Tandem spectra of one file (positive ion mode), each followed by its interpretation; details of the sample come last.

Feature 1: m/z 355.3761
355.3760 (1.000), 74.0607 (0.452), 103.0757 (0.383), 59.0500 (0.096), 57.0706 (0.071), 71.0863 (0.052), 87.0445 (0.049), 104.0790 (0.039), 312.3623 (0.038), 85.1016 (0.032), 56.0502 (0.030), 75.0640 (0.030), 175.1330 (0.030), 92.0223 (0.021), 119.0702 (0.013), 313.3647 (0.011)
By mass alone: 103.0757 C5H11O2+, 87.0445 C4H7O2+, 85.1016 C6H13+, 74.0607 C3H8NO+, 71.0863 C5H11+. Observed at 722 s.

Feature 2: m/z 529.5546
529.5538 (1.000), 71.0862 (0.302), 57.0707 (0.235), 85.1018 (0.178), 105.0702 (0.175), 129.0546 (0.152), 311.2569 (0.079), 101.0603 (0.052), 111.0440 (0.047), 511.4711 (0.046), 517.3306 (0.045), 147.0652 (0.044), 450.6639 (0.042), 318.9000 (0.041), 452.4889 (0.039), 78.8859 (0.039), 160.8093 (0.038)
By mass alone: 129.0546 C6H9O3+, 105.0702 C8H9+, 101.0603 C5H9O2+, 85.1018 C6H13+, 71.0862 C5H11+. Observed at 740 s.

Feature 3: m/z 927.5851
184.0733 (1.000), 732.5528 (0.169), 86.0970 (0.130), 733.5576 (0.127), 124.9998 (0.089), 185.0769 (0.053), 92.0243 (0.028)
Fragments: 184.0733 C5H15NO4P+, 86.0970 C5H12N+. A weak lead: PC 44:12;O2, C52H80NO10P, [M+NH4]+. Confidence 0.59. Observed at 818 s.

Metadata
Organism or sample type: Homo sapiens
Instrument: Q-Exactive MS
Study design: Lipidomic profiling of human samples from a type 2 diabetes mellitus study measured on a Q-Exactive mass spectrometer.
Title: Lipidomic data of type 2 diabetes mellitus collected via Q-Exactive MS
